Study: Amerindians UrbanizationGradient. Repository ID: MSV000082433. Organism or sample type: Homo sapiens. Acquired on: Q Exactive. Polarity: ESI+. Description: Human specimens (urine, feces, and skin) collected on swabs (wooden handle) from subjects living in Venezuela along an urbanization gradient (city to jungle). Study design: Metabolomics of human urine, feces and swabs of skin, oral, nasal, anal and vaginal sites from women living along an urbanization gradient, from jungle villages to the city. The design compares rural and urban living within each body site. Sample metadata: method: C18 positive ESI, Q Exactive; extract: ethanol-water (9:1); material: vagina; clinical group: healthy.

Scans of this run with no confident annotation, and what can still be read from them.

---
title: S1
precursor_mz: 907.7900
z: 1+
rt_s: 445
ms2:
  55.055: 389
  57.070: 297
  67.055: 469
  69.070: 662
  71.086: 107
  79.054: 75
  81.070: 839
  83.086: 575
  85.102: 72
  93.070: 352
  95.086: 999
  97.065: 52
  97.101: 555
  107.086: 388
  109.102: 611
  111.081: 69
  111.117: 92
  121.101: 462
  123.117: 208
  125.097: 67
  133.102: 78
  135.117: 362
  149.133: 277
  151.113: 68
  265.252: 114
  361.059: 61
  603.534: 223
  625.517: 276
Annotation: Fragments with one fitting formula: 151.113 C10H15O+, 149.133 C11H17+, 135.117 C10H15+, 123.117 C9H15+, 111.117 C8H15+, 111.081 C7H11O+, 109.102 C8H13+, 107.086 C8H11+, 97.101 C7H13+, 97.065 C6H9O+, 95.086 C7H11+, 93.070 C7H9+, 85.102 C6H13+, 83.086 C6H11+, 81.070 C6H9+, 79.054 C6H7+, 71.086 C5H11+, 69.070 C5H9+, 67.055 C5H7+, 57.070 C4H9+, 55.055 C4H7+. Formula: undetermined. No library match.

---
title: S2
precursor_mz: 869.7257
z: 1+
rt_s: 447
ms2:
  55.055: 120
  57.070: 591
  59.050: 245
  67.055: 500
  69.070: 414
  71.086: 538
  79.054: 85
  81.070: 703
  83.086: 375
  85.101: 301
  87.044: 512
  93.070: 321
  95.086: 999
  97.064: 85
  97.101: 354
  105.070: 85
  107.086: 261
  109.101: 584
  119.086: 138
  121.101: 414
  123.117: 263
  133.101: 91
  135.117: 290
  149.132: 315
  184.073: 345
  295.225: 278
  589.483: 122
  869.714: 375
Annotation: Fragments with one fitting formula: 149.132 C11H17+, 135.117 C10H15+, 123.117 C9H15+, 119.086 C9H11+, 109.101 C8H13+, 107.086 C8H11+, 105.070 C8H9+, 97.101 C7H13+, 95.086 C7H11+, 93.070 C7H9+, 87.044 C4H7O2+, 85.101 C6H13+, 83.086 C6H11+, 81.070 C6H9+, 79.054 C6H7+, 71.086 C5H11+, 69.070 C5H9+, 67.055 C5H7+, 59.050 C3H7O+, 57.070 C4H9+, 55.055 C4H7+. Formula: undetermined. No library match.

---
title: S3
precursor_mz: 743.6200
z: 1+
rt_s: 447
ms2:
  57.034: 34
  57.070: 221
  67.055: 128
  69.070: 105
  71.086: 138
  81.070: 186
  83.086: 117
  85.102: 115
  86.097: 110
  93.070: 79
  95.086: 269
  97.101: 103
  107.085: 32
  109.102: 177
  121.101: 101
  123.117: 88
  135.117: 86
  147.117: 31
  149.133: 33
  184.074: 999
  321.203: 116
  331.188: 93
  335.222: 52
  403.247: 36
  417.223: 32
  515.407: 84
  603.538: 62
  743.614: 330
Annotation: Fragments with one fitting formula: 135.117 C10H15+, 123.117 C9H15+, 109.102 C8H13+, 97.101 C7H13+, 95.086 C7H11+, 93.070 C7H9+, 86.097 C5H12N+, 85.102 C6H13+, 83.086 C6H11+, 81.070 C6H9+, 71.086 C5H11+, 69.070 C5H9+, 67.055 C5H7+, 57.070 C4H9+. Formula: undetermined. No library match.

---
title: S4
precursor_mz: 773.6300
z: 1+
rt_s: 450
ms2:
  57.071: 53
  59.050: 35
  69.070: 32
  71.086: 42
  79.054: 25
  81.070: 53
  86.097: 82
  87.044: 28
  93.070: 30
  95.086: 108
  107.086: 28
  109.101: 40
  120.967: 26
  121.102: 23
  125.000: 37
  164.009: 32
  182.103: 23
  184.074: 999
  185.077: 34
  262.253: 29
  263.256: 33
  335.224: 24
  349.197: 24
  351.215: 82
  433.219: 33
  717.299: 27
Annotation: Fragments with one fitting formula: 95.086 C7H11+, 86.097 C5H12N+, 81.070 C6H9+, 57.071 C4H9+. Formula: undetermined. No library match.

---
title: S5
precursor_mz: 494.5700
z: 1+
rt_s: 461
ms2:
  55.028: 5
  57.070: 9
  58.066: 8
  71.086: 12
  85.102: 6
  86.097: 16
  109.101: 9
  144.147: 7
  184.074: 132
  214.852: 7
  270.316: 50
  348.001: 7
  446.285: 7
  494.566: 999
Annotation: Fragments with one fitting formula: 109.101 C8H13+, 86.097 C5H12N+, 71.086 C5H11+, 58.066 C3H8N+, 57.070 C4H9+. Formula: undetermined. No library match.

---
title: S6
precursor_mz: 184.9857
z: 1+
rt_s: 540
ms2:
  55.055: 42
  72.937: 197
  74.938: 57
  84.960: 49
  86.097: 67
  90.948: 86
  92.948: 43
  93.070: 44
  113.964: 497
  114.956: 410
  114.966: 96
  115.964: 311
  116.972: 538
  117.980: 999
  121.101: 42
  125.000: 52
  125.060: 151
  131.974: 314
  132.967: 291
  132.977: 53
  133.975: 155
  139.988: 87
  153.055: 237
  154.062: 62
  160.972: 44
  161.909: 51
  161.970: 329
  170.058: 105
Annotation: Reads as inorganic or metal-containing ion.
